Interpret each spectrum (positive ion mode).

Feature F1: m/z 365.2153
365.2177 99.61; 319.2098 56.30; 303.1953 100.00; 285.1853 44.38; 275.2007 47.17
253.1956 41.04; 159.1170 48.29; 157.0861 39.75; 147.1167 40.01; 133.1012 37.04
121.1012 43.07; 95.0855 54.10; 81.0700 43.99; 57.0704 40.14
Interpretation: Neutral losses: CH2O2 to 319.2098. Ranked ion formulas (unconfirmed): C21H33O3S+ (96% of fragment height). If C21H33O3S+: assigned ions: 319.2098 C20H31OS+, 303.1953 C19H27O3+, 285.1853 C19H25O2+, 275.2007 C18H27O2+, 253.1956 C19H25+, 159.1170 C12H15+, 157.0861 C8H13O3+, 147.1167 C11H15+, 133.1012 C10H13+, 95.0855 C7H11+, 81.0700 C6H9+, 57.0704 C4H9+. RT 4.4 min.

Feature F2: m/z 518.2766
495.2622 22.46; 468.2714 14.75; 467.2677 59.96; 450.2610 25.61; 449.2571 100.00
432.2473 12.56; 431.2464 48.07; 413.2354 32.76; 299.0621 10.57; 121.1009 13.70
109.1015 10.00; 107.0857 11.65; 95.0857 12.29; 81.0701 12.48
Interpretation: Fragments with one fitting formula: 109.1015 C8H13+, 107.0857 C8H11+, 95.0857 C7H11+, 81.0701 C6H9+. Ranked ion formulas (unconfirmed): C28H40NO8+ (90% of fragment height). RT 4.3 min.

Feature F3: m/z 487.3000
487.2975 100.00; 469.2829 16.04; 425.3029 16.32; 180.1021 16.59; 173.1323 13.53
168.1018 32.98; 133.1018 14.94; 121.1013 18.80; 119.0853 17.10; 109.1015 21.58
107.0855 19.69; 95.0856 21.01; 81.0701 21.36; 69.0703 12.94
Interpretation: Fragments with one fitting formula: 173.1323 C13H17+, 133.1018 C10H13+, 119.0853 C9H11+, 109.1015 C8H13+, 107.0855 C8H11+, 95.0856 C7H11+, 81.0701 C6H9+, 69.0703 C5H9+. RT 4.4 min.

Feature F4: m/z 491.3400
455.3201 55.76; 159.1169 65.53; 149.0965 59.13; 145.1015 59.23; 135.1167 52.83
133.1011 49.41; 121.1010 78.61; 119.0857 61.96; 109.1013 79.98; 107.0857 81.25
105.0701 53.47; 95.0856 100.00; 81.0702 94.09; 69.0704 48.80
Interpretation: Ion formula probably C29H47O6+. Another ion of the same compound would help confirm this. Confidence 0.71. RT 4.2 min.
Peak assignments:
- 69.0704 C5H9+
- 81.0702 C6H9+
- 95.0856 C7H11+
- 105.0701 C8H9+
- 107.0857 C8H11+
- 109.1013 C8H13+
- 119.0857 C9H11+
- 133.1011 C10H13+
- 135.1167 C10H15+
- 145.1015 C11H13+
- 149.0965 C10H13O+
- 159.1169 C12H15+

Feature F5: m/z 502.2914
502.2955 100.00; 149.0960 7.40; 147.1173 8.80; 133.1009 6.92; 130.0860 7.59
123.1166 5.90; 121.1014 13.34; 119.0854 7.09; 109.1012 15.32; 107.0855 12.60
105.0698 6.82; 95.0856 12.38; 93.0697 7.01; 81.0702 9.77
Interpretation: Fragments with one fitting formula: 147.1173 C11H15+, 133.1009 C10H13+, 123.1166 C9H15+, 119.0854 C9H11+, 109.1012 C8H13+, 107.0855 C8H11+, 105.0698 C8H9+, 95.0856 C7H11+, 93.0697 C7H9+, 81.0702 C6H9+. Ranked ion formulas (unconfirmed): C25H45NO7P+ (96% of fragment height). RT 4.2 min.

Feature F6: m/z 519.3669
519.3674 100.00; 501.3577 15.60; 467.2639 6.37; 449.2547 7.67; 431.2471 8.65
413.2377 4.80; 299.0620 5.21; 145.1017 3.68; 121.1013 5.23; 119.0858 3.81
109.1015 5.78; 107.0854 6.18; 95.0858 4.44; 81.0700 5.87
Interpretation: C29H52NaO6+; most likely C29H52O6 as [M+Na]+. No structure assigned. Confidence 0.72. RT 4.6 min.
Peak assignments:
- 81.0700 C6H9+
- 95.0858 C7H11+
- 107.0854 C8H11+
- 109.1015 C8H13+
- 119.0858 C9H11+
- 145.1017 C11H13+
- 501.3577 C29H50NaO5+ (loss of H2O)
- 519.3674 C29H52NaO6+ (precursor)

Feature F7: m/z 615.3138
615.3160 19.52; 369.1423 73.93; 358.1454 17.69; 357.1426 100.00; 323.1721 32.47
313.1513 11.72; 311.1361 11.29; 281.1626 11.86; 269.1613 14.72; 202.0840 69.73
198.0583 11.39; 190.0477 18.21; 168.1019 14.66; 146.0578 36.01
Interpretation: C33H44N4NaO6+; most likely C33H44N4O6 as [M+Na]+. No structure assigned. Confidence 0.77. RT 4.4 min.
Peak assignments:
- 146.0578 C7H9NNaO+
- 168.1019 C9H14NO2+
- 190.0477 C8H9NNaO3+
- 202.0840 C10H13NNaO2+
- 615.3160 C33H44N4NaO6+ (precursor)
Structure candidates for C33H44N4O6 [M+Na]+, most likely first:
- C=CC1=C(C)C(Cc2[nH]c(CC3=C(CCC(=O)O)C(C)C(=CC4NC(=O)C(C)C4CC)N3)c(CCC(=O)O)c2C)NC1=O 0.23
- other 0.77

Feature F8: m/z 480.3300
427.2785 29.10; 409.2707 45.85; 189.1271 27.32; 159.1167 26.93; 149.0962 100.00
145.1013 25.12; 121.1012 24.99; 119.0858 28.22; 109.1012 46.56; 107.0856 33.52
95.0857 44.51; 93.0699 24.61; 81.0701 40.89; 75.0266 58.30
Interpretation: C27H46NO6+; most likely C27H42O6 as [M+NH4]+. No structure assigned. This scan alone may not settle the call. Confidence 0.82. RT 4.3 min.
Peak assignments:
- 81.0701 C6H9+
- 93.0699 C7H9+
- 95.0857 C7H11+
- 107.0856 C8H11+
- 109.1012 C8H13+
- 119.0858 C9H11+
- 145.1013 C11H13+
- 149.0962 C10H13O+
- 159.1167 C12H15+
- 189.1271 C13H17O+

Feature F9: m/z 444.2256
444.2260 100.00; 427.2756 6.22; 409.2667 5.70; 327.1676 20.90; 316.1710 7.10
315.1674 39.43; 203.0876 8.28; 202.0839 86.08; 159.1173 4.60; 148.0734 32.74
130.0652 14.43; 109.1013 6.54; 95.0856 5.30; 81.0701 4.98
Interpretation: Ion formula probably C25H31N3NaO3+. This scan alone may not settle the call. Confidence 0.85. RT 4.2 min.
Peak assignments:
- 81.0701 C6H9+
- 95.0856 C7H11+
- 109.1013 C8H13+
- 130.0652 C9H8N+
- 148.0734 C7H11NNaO+
- 159.1173 C12H15+
- 202.0839 C10H13NNaO2+
- 315.1674 C16H24N2NaO3+
- 327.1676 C17H24N2NaO3+
- 444.2260 C25H31N3NaO3+ (precursor)

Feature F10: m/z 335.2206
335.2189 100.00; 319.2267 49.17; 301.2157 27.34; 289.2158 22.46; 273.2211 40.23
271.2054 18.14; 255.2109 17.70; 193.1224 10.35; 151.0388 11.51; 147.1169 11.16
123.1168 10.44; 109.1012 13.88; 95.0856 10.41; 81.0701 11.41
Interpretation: Ion formula probably C18H32NaO4+. Confidence 0.64. RT 4.4 min.
Peak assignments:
- 81.0701 C6H9+
- 95.0856 C7H11+
- 109.1012 C8H13+
- 123.1168 C9H15+
- 147.1169 C11H15+
- 193.1224 C12H17O2+
- 271.2054 C17H28NaO+ (loss of CH2O2 + H2O)
- 273.2211 C17H30NaO+ (loss of CH2O3)
- 289.2158 C17H30NaO2+ (loss of CH2O2)
- 335.2189 C18H32NaO4+ (precursor)

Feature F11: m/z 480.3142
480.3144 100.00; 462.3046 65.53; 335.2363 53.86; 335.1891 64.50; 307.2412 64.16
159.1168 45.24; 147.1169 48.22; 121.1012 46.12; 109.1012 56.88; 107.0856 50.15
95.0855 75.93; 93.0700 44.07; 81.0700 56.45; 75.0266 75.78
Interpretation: Ion formula probably C27H46NO4S+. Confidence 0.70. RT 4.3 min.
Peak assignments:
- 75.0266 C3H7S+
- 81.0700 C6H9+
- 93.0700 C7H9+
- 95.0855 C7H11+
- 107.0856 C8H11+
- 109.1012 C8H13+
- 147.1169 C11H15+
- 159.1168 C12H15+
- 335.2363 C24H31O+
- 462.3046 C27H44NO3S+ (loss of H2O)
- 480.3144 C27H46NO4S+ (precursor)
Structure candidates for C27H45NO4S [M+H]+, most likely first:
- CSCCNC(=O)CCC(C)C1CCC2C3C(=O)C(O)C4CC(O)CCC4(C)C3CCC12C (in silico) 0.10
- other 0.90

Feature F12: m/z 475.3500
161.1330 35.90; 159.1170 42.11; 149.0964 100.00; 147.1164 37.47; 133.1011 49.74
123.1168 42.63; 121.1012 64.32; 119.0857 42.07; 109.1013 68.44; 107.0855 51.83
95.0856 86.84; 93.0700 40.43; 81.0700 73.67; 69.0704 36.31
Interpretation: Fragments with one fitting formula: 161.1330 C12H17+, 159.1170 C12H15+, 147.1164 C11H15+, 133.1011 C10H13+, 123.1168 C9H15+, 119.0857 C9H11+, 109.1013 C8H13+, 107.0855 C8H11+, 95.0856 C7H11+, 93.0700 C7H9+, 81.0700 C6H9+, 69.0704 C5H9+. Ranked ion formulas (unconfirmed): C23H47N4O6+ (96% of fragment height); C28H47N2O4+ (96% of fragment height). RT 4.3 min.

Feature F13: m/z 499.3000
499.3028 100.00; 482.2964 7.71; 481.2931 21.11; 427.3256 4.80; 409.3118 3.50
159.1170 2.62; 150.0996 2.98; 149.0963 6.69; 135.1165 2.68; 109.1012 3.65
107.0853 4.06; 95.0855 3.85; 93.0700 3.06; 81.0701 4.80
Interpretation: C28H44NaO6+; most likely C28H44O6 as [M+Na]+. No structure assigned. Confidence 0.87. RT 4.3 min.
Peak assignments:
- 81.0701 C6H9+
- 93.0700 C7H9+
- 95.0855 C7H11+
- 107.0853 C8H11+
- 109.1012 C8H13+
- 135.1165 C10H15+
- 149.0963 C10H13O+
- 159.1170 C12H15+
- 481.2931 C28H42NaO5+ (loss of H2O)
- 499.3028 C28H44NaO6+ (precursor)

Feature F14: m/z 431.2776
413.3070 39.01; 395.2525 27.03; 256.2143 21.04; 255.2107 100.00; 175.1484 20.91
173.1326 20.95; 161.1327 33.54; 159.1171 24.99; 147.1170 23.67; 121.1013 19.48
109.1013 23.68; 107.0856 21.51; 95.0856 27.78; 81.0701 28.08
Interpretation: C26H39O5+; most likely C26H38O5 as [M+H]+. No structure assigned. Confidence 0.81. RT 4.2 min.
Peak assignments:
- 81.0701 C6H9+
- 95.0856 C7H11+
- 107.0856 C8H11+
- 109.1013 C8H13+
- 147.1170 C11H15+
- 159.1171 C12H15+
- 161.1327 C12H17+
- 173.1326 C13H17+
- 175.1484 C13H19+
- 255.2107 C19H27+

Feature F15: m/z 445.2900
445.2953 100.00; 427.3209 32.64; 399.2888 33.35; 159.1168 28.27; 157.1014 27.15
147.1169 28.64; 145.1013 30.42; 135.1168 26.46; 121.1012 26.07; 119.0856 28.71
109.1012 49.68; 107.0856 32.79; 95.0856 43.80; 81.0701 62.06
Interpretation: Fragments with one fitting formula: 159.1168 C12H15+, 157.1014 C12H13+, 147.1169 C11H15+, 145.1013 C11H13+, 135.1168 C10H15+, 119.0856 C9H11+, 109.1012 C8H13+, 107.0856 C8H11+, 95.0856 C7H11+, 81.0701 C6H9+. Ranked ion formulas (unconfirmed): C22H41N2O7+ (81% of fragment height); C34H37+ (81% of fragment height). RT 4.3 min.

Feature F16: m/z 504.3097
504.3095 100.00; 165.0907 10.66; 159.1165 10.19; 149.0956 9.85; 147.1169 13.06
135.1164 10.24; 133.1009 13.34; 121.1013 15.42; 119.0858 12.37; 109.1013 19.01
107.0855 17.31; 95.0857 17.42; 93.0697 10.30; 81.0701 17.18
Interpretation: Fragments with one fitting formula: 159.1165 C12H15+, 147.1169 C11H15+, 135.1164 C10H15+, 133.1009 C10H13+, 119.0858 C9H11+, 109.1013 C8H13+, 107.0855 C8H11+, 95.0857 C7H11+, 93.0697 C7H9+, 81.0701 C6H9+. Ranked ion formulas (unconfirmed): C32H42NO4+ (96% of fragment height). RT 4.4 min.

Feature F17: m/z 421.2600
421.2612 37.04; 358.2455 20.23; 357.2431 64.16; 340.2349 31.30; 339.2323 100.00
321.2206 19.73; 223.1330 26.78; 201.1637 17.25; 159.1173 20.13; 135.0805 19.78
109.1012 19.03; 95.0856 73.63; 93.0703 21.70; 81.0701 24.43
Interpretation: C24H37O6+; most likely C24H36O6 as [M+H]+. No structure assigned. Class: Steroids and steroid derivatives. Confidence 0.85. RT 4.4 min.
Peak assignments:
- 81.0701 C6H9+
- 93.0703 C7H9+
- 95.0856 C7H11+
- 109.1012 C8H13+
- 135.0805 C9H11O+
- 159.1173 C12H15+
- 201.1637 C15H21+
- 223.1330 C13H19O3+
- 321.2206 C23H29O+
- 339.2323 C23H31O2+ (loss of CH6O4)
- 357.2431 C23H33O3+ (loss of CH2O2 + H2O)
- 421.2612 C24H37O6+ (precursor)

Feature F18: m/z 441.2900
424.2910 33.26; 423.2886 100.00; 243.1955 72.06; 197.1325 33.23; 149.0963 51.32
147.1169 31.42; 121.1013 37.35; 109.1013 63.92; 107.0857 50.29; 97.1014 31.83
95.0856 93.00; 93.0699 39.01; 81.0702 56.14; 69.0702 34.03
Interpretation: Fragments with one fitting formula: 147.1169 C11H15+, 109.1013 C8H13+, 107.0857 C8H11+, 97.1014 C7H13+, 95.0856 C7H11+, 93.0699 C7H9+, 81.0702 C6H9+, 69.0702 C5H9+. RT 4.4 min.

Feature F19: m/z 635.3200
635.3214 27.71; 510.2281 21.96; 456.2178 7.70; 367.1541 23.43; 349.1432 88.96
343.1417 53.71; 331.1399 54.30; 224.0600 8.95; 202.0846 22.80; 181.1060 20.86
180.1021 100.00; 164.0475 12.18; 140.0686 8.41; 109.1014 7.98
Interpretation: Fragments with one fitting formula: 109.1014 C8H13+. RT 4.6 min.

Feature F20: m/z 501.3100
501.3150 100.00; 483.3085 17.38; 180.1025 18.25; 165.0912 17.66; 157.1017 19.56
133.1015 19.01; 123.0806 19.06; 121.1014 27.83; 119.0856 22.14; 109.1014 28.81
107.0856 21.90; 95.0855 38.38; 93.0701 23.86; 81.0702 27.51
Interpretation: Ion formula probably C28H44NaO6+. What was isolated is the M+2 isotope of that ion. Confidence 0.66. RT 4.3 min.

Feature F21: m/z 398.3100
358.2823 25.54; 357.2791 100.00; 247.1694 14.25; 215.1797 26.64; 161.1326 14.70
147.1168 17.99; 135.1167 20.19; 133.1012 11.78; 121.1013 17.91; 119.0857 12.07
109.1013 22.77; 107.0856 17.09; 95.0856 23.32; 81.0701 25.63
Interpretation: Fragments with one fitting formula: 161.1326 C12H17+, 147.1168 C11H15+, 135.1167 C10H15+, 133.1012 C10H13+, 119.0857 C9H11+, 109.1013 C8H13+, 107.0856 C8H11+, 95.0856 C7H11+, 81.0701 C6H9+. RT 4.6 min.

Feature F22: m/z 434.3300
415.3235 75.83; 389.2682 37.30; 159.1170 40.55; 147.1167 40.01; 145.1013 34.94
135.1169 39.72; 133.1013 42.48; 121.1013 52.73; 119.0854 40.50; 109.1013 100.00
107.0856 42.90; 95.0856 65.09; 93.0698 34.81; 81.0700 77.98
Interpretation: Ion formula probably C26H44NO4+. Another ion of the same compound would help confirm this. Confidence 0.53. RT 4.3 min.
Peak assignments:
- 81.0700 C6H9+
- 93.0698 C7H9+
- 95.0856 C7H11+
- 107.0856 C8H11+
- 109.1013 C8H13+
- 119.0854 C9H11+
- 133.1013 C10H13+
- 135.1169 C10H15+
- 145.1013 C11H13+
- 147.1167 C11H15+
- 159.1170 C12H15+
- 389.2682 C24H37O4+ (loss of C2H7N)

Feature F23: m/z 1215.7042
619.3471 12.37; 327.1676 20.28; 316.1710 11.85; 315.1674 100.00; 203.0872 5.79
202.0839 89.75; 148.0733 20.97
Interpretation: Ion formula probably C66H96N8NaO12+. Confidence 0.88. RT 4.5 min.
Peak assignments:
- 148.0733 C7H11NNaO+
Structure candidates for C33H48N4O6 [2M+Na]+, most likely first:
- Stercobilinogen, CCC1C(=O)NC(Cc2[nH]c(Cc3[nH]c(CC4NC(=O)C(C)C4CC)c(C)c3CCC(=O)O)c(CCC(=O)O)c2C)C1C 0.30
- other 0.70

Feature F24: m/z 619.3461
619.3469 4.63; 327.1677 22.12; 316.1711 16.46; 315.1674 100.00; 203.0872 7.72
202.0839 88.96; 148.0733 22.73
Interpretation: Likely Stercobilinogen, CCC1C(=O)NC(Cc2[nH]c(Cc3[nH]c(CC4NC(=O)C(C)C4CC)c(C)c3CCC(=O)O)c(CCC(=O)O)c2C)C1C (C33H48N4O6, [M+Na]+). Confidence 0.77. RT 4.5 min.
Peak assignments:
- 148.0733 C7H11NNaO+
- 619.3469 C33H48N4NaO6+ (precursor)
Structure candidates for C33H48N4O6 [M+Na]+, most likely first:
- Stercobilinogen, CCC1C(=O)NC(Cc2[nH]c(Cc3[nH]c(CC4NC(=O)C(C)C4CC)c(C)c3CCC(=O)O)c(CCC(=O)O)c2C)C1C 0.77
- other 0.23

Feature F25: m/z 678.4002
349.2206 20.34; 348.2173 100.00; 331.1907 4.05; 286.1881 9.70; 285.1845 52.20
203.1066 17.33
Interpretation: Ion formula probably C40H56NO8+. Another ion of the same compound would help confirm this. Confidence 0.71. RT 4.6 min.
Peak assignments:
- 203.1066 C13H15O2+
- 285.1845 C19H25O2+
- 331.1907 C20H27O4+
- 348.2173 C20H30NO4+

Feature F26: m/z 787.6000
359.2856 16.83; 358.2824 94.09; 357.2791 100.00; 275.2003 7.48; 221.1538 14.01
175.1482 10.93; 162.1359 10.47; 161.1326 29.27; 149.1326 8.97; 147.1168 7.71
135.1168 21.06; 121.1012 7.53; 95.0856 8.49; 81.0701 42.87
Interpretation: Ion formula probably C48H81O8+. What was isolated is the M+2 isotope of that ion. Confidence 0.89. RT 4.5 min.

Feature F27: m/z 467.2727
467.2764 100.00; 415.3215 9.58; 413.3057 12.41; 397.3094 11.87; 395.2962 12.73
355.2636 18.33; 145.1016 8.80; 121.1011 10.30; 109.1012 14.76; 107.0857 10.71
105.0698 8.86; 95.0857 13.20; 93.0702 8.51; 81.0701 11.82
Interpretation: Fragments with one fitting formula: 145.1016 C11H13+, 109.1012 C8H13+, 107.0857 C8H11+, 105.0698 C8H9+, 95.0857 C7H11+, 93.0702 C7H9+, 81.0701 C6H9+. Ranked ion formulas (unconfirmed): C28H39N2O2S+ (84% of fragment height). RT 4.3 min.

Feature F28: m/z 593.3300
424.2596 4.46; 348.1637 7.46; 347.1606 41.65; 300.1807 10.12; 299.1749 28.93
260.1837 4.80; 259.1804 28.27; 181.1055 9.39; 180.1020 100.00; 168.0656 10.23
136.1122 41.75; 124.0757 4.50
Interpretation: Tentatively Urobilinogen, CCC1=C(C)C(Cc2[nH]c(Cc3[nH]c(CC4NC(=O)C(C)=C4CC)c(C)c3CCC(=O)O)c(CCC(=O)O)c2C)NC1=O (C33H44N4O6, [M+H]+). Confidence 0.61. RT 4.4 min.
Peak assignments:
- 124.0757 C7H10NO+
- 136.1122 C9H14N+
- 168.0656 C8H10NO3+
- 180.1020 C10H14NO2+
- 259.1804 C16H23N2O+
- 299.1749 C18H23N2O2+
- 347.1606 C18H23N2O5+
- 424.2596 C25H34N3O3+
Structure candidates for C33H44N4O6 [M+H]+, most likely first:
- Urobilinogen, CCC1=C(C)C(Cc2[nH]c(Cc3[nH]c(CC4NC(=O)C(C)=C4CC)c(C)c3CCC(=O)O)c(CCC(=O)O)c2C)NC1=O 0.61
- CCC1=C(C)C(Cc2[nH]c(Cc3[nH]c(CC4NC(=O)C(CC)=C4C)c(C)c3CCC(=O)O)c(CCC(=O)O)c2C)NC1=O 0.08
- other 0.31

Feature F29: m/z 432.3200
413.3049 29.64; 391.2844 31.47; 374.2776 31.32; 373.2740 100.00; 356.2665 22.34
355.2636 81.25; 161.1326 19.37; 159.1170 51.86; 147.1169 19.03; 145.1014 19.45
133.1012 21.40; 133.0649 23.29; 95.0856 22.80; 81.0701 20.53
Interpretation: Ion formula probably C27H43O4+. What was isolated is the M+1 isotope of that ion. Confidence 0.89. RT 4.6 min.

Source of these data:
Organism or sample type: Rattus norvegicus
MS platform: Q Exactive
Preparation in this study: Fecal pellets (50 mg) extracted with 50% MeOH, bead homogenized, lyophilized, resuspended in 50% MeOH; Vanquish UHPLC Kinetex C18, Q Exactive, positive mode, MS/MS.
Material: feces
Project: ONR RatStudy
Accession: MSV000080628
